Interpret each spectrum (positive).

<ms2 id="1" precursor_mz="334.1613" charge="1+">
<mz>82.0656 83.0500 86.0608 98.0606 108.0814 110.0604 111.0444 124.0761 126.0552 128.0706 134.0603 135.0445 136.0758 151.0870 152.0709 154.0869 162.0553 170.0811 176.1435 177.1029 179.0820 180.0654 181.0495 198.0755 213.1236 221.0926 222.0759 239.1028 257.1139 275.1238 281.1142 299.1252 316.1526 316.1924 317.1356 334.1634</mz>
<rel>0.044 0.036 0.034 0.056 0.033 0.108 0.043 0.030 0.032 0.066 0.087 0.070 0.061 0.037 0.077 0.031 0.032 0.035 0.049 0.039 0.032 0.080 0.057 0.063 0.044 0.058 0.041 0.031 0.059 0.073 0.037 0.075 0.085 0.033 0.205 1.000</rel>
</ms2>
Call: Mass differences fit NH3 to 317.1356, H2O to 316.1526, H2O + NH3 to 299.1252. Likely formula C13H23N3O7 ([M+H]+, ion C13H24N3O7+). Eluted at 43 s.

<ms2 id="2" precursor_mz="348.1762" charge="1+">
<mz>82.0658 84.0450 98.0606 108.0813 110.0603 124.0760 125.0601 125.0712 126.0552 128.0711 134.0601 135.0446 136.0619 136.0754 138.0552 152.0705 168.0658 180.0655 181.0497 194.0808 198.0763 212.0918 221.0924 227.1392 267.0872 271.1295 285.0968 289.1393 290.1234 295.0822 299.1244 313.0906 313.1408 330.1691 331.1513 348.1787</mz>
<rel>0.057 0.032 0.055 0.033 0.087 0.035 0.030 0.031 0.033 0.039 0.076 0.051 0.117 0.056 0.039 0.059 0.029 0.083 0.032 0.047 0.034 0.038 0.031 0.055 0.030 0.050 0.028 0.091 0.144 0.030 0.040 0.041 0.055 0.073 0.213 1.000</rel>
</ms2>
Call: Mass differences fit NH3 to 331.1513, H2O + NH3 to 313.1408. Tentative composition C14H26N3O7+. This scan alone may not settle the call. Eluted at 44 s.

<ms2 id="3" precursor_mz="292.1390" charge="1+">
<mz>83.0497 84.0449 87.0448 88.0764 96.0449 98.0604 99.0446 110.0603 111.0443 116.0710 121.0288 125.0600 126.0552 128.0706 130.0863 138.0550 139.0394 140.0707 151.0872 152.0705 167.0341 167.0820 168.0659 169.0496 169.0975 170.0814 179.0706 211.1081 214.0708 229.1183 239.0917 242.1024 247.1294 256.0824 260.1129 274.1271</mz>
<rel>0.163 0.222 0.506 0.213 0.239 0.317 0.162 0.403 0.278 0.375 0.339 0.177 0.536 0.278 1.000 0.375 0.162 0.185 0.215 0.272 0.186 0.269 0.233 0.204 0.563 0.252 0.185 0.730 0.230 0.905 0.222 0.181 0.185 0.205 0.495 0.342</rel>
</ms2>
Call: Mass differences fit CH4O to 260.1129, C6H10O5 to 130.0863. Tentative composition C12H22NO7+. Eluted at 45 s.

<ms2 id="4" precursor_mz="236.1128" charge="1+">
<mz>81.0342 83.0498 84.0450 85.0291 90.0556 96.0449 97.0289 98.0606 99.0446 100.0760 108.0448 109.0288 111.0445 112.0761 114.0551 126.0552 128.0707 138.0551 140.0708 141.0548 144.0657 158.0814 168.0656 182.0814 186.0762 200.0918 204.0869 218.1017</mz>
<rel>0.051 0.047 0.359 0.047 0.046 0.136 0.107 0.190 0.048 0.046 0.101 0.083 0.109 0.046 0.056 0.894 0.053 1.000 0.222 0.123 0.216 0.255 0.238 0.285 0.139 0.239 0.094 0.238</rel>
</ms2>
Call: Mass differences fit 2 H2O to 200.0918, 3 H2O to 182.0814. [M+H]+ of C9H17NO6; probably Methyl 2-acetamido-2-deoxy-glucopyranoside, COC1OC(CO)C(O)C(O)C1NC(C)=O or a near isomer. Likely class: Organooxygen compounds. Eluted at 45 s.

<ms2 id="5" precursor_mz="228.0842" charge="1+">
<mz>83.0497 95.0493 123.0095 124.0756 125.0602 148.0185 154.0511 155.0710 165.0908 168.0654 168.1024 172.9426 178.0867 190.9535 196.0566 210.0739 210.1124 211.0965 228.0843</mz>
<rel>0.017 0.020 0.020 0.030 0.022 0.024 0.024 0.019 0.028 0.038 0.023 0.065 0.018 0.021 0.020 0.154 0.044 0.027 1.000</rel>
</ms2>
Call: Mass differences fit H2O to 210.0739. Likely formula C8H15NO5 ([M+Na]+, ion C8H15NNaO5+). Eluted at 47 s.
Candidates for C8H15NO5 [M+Na]+, with the chance of each: 3-acetyloxy-2-(2-hydroxypropylamino)propanoic acid, CC(=O)OCC(NCC(C)O)C(=O)O, p=0.12; not listed, p=0.88

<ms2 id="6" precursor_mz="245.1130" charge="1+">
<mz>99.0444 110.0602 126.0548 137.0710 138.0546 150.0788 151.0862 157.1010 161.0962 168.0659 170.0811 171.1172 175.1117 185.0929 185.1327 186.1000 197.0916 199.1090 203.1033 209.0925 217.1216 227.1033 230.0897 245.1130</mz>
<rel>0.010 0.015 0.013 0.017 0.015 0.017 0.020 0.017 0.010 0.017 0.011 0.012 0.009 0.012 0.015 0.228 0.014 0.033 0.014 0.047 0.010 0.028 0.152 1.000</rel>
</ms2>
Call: Mass differences fit H2O to 227.1033, 2 H2O to 209.0925, CH2O2 to 199.1090. [M+H]+ of C10H16N2O5, probably Palythine, COC1=C(NCC(=O)O)CC(O)(CO)CC1=N. Eluted at 49 s.
Candidates for C10H16N2O5 [M+H]+, with the chance of each: Palythine, COC1=C(NCC(=O)O)CC(O)(CO)CC1=N, p=0.76; not listed, p=0.24

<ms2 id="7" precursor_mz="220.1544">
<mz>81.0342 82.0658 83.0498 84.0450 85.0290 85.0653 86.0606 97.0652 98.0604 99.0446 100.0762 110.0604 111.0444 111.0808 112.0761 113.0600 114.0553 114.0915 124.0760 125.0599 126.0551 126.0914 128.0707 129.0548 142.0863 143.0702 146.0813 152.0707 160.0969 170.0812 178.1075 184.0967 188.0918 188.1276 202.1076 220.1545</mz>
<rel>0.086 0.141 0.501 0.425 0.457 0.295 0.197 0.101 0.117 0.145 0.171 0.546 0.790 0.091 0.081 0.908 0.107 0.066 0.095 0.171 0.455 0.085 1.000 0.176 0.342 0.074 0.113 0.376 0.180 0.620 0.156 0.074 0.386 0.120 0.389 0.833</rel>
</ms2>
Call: Mass differences fit C3H6 to 178.1075. Likely formula C10H21NO4 ([M+H]+, ion C10H22NO4+). Eluted at 56 s.

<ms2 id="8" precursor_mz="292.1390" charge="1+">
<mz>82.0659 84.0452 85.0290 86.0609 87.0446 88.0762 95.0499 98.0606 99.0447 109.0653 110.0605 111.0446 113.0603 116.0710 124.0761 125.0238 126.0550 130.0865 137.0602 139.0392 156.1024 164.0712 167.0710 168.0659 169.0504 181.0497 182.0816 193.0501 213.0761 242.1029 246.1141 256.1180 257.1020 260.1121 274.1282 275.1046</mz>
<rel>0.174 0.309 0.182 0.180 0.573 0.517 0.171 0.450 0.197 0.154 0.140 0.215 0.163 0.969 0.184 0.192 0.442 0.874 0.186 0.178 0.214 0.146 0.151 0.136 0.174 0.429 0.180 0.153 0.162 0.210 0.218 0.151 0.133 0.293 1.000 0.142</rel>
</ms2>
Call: Mass differences fit H2O + NH3 to 257.1020, 2 H2O to 256.1180, C6H10O5 to 130.0865. Ion formula C12H22NO7+; adduct and structure open. Eluted at 56 s.

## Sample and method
Source given for the study: environmental samples
Mass spectrometer: Q Exactive
Preparation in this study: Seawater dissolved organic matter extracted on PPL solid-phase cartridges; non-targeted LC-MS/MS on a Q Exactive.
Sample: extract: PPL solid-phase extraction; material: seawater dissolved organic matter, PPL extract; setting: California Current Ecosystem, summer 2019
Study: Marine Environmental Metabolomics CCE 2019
